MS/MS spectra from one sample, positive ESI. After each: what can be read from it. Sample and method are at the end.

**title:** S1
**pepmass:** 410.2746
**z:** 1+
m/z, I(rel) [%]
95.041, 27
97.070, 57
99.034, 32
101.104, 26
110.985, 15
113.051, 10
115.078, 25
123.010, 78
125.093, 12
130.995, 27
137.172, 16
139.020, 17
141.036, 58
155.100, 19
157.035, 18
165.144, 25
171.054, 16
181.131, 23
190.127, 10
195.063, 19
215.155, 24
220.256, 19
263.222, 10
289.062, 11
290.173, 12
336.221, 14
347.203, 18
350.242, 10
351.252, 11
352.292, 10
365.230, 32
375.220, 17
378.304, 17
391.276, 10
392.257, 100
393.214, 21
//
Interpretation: Tentative composition C19H40NO8+. This scan alone may not settle the call. Much of the strong signal is not assigned to this ion. tR 5.1 min.

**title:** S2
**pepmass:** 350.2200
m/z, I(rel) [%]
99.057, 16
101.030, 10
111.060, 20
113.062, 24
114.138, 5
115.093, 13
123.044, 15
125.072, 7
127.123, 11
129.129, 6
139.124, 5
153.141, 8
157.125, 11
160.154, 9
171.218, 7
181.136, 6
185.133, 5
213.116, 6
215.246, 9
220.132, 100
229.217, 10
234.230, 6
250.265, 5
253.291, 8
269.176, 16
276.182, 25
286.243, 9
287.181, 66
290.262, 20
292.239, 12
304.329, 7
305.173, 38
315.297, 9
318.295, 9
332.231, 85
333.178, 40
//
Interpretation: Low-mass fragments fit 127.123 C7H15N2+, 125.072 C6H9N2O+. tR 5.2 min.

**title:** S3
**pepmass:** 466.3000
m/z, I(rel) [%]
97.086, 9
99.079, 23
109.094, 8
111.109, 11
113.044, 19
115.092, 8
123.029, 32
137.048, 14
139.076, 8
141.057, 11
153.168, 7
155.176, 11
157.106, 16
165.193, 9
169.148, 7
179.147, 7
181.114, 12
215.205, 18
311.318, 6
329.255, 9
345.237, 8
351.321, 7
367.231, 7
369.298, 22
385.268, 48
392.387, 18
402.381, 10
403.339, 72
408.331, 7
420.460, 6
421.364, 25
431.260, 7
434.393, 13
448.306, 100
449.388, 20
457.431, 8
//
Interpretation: Composition C22H44NO9+; not identified further. This scan alone may not settle the call. Much of the strong signal is not assigned to this ion. tR 5.2 min.

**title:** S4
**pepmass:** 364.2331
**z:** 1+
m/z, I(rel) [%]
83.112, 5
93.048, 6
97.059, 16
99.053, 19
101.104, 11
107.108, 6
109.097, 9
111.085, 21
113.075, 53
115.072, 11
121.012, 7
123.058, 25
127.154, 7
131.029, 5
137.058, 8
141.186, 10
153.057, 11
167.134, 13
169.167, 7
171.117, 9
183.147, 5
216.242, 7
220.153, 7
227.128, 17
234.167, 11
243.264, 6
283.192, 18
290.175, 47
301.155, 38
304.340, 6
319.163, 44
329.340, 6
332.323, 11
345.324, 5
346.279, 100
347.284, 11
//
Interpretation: Composition C17H34NO7+; not identified further. This scan alone may not settle the call. Much of the strong signal is not assigned to this ion. tR 5.2 min.

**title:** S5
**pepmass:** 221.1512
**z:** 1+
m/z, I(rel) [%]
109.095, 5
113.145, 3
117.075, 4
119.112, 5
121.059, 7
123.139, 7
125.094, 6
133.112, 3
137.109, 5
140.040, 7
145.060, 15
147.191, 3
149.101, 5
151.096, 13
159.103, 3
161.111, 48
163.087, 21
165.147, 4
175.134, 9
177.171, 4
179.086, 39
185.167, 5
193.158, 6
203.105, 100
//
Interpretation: Tentative composition C12H22NaO2+. This scan alone may not settle the call. Much of the strong signal is not assigned to this ion. tR 5.2 min.

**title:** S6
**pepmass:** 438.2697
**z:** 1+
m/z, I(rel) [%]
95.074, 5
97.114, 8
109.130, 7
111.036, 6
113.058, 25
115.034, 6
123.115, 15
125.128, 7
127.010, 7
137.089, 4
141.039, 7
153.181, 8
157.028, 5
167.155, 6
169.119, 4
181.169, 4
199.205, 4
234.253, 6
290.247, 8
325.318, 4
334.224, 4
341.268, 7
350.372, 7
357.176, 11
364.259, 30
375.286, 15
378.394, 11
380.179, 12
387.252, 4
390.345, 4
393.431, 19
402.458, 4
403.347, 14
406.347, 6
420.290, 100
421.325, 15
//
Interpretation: Tentative composition C20H40NO9+. This scan alone may not settle the call. Much of the strong signal is not assigned to this ion. tR 5.3 min.

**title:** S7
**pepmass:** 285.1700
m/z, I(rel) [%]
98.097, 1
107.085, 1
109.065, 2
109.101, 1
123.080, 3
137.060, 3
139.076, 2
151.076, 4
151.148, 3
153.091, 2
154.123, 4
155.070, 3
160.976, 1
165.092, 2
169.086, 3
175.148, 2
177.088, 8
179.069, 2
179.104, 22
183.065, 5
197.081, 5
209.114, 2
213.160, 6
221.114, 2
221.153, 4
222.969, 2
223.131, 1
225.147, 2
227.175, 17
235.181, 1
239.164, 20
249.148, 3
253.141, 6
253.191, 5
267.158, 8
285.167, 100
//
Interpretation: Neutral losses: 2 H2O to 249.148, CH2O2 to 239.164, CH2O2 + H2O to 221.153. Low-mass fragments fit 151.148 C11H19+, 109.101 C8H13+, 107.085 C8H11+, 98.097 C6H12N+. tR 5.3 min.

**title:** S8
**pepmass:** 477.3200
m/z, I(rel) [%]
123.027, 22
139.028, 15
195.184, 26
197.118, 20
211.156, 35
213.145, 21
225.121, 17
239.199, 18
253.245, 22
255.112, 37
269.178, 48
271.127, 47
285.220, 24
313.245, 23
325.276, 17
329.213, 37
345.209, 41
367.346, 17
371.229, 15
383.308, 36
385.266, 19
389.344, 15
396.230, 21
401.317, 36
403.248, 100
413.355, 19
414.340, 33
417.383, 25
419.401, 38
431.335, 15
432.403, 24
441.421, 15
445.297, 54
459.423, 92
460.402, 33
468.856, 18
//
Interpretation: Tentative composition C28H45O6+. This scan alone may not settle the call. Much of the strong signal is not assigned to this ion. tR 5.3 min.

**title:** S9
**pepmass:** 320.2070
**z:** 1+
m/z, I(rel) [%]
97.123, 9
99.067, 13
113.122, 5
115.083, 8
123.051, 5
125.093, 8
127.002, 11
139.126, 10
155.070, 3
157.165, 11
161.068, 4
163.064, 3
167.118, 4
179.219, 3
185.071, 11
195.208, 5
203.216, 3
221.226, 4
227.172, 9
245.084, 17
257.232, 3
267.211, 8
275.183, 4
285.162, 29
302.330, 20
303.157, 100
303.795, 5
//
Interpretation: Composition C15H30NO6+; not identified further. This scan alone may not settle the call. Much of the strong signal is not assigned to this ion. tR 5.4 min.

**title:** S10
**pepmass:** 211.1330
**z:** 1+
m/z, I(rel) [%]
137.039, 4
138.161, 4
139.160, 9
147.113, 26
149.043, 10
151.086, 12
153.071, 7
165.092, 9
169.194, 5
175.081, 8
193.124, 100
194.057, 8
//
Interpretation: Composition C12H19O3+; not identified further. This scan alone may not settle the call. tR 5.4 min.

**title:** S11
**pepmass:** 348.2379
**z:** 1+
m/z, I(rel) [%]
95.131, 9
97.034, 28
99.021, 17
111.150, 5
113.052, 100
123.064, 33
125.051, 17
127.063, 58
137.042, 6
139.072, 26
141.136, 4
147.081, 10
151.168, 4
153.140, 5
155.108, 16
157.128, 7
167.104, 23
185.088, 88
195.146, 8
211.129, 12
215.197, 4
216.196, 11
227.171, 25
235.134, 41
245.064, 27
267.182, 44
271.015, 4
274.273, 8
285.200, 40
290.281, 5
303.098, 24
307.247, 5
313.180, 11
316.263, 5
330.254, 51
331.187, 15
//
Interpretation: Tentative composition C17H34NO6+. This scan alone may not settle the call. Much of the strong signal is not assigned to this ion. tR 5.4 min.

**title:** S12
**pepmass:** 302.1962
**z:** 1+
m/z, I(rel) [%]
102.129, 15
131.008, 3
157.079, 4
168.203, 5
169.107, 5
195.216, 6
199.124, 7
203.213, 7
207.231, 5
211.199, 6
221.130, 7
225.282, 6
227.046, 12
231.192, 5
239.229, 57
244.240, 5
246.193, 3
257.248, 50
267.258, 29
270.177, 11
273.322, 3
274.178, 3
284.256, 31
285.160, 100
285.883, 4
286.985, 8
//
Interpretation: Tentative composition C15H28NO5+. This scan alone may not settle the call. Much of the strong signal is not assigned to this ion. tR 5.5 min.

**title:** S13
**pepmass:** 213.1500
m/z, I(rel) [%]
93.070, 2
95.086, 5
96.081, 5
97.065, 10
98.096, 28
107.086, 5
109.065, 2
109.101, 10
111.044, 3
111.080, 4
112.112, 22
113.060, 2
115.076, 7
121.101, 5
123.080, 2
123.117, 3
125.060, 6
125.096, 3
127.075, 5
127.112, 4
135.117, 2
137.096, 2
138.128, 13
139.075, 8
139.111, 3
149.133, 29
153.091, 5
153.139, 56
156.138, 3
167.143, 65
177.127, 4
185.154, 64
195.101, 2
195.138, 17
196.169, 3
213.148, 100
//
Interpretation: Likely formula C12H20O3 ([M+H]+, ion C12H21O3+). tR 5.5 min.
Peak assignments: 95.086: C7H11+; 97.065: C6H9O+; 107.086: C8H11+; 109.101: C8H13+; 111.080: C7H11O+; 115.076: C6H11O2+ loss of C6H10O; 121.101: C9H13+ loss of C3H8O3; 123.117: C9H15+ loss of C3H6O3; 125.060: C7H9O2+ loss of C5H12O; 125.096: C8H13O+ loss of C4H8O2; 127.075: C7H11O2+ loss of C5H10O; 127.112: C8H15O+ loss of C4H6O2; 139.075: C8H11O2+ loss of C4H10O; 139.111: C9H15O+ loss of C3H6O2; 149.133: C11H17+ loss of CH2O2 + H2O; 153.091: C9H13O2+ loss of C3H8O; 167.143: C11H19O+ loss of CH2O2; 177.127: C12H17O+ loss of 2 H2O; 185.154: C11H21O2+ loss of CO; 195.138: C12H19O2+ loss of H2O; 213.148: precursor

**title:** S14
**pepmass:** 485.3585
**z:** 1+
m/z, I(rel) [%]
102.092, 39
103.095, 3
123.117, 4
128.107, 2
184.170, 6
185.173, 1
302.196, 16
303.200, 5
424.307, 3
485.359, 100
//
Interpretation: Likely CC1(C)CC(OC(=O)CCC(=O)OC2CC(C)(C)N(CCO)C(C)(C)C2)CC(C)(C)N1CCO (C26H48N2O6, [M+H]+). Likely class: Piperidines. tR 5.5 min.
Peak assignments: 102.092: C5H12NO+; 123.117: C9H15+; 128.107: C7H14NO+; 184.170: C11H22NO+ (piece *C1CC(C)(C)N(CCO)C(C)(C)C1); 302.196: C15H28NO5+ (piece *OC(=O)CCC(=O)OC1CC(C)(C)N(CCO)C(C)(C)C1); 424.307: C24H42NO5+ loss of C2H7NO; 485.359: precursor
Chance of each structure for C26H48N2O6 [M+H]+: CC1(C)CC(OC(=O)CCC(=O)OC2CC(C)(C)N(CCO)C(C)(C)C2)CC(C)(C)N1CCO 71%; CCON1C(C)(C)CC(OC(=O)CCC(=O)OC2CC(C)(C)N(OCC)C(C)(C)C2)CC1(C)C 4%; not listed 25%

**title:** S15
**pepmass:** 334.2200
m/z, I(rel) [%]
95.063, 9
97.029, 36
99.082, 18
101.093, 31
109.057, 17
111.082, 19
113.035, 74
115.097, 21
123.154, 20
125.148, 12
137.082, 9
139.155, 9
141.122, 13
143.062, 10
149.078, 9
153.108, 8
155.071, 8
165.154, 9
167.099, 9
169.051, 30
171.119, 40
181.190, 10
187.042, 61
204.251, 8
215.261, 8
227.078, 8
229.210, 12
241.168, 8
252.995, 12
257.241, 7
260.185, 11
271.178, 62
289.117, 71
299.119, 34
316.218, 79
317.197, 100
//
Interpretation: Low-mass fragments fit 115.097 C4H11N4+. tR 5.5 min.

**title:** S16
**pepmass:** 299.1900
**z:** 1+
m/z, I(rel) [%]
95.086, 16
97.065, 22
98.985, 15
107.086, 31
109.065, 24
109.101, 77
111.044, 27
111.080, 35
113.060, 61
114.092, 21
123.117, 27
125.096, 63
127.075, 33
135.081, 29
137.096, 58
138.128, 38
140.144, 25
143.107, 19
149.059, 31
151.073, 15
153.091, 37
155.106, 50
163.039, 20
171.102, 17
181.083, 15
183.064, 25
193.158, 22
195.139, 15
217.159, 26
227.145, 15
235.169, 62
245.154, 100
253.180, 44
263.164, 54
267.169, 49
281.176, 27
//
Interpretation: Low-mass fragments fit 140.144 C9H18N+, 138.128 C9H16N+, 123.117 C9H15+, 114.092 C6H12NO+, 109.101 C8H13+, 107.086 C8H11+, 95.086 C7H11+. tR 5.5 min.

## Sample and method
Sample origin: Homo sapiens
Instrument: LTQ Orbitrap Velos
Preparation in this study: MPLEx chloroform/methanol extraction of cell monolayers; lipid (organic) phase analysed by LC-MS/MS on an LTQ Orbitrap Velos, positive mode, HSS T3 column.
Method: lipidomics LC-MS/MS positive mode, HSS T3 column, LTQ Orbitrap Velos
Time: 0 h
Material: primary human airway epithelial cells
Treatment: icMERS-CoV infection
Project: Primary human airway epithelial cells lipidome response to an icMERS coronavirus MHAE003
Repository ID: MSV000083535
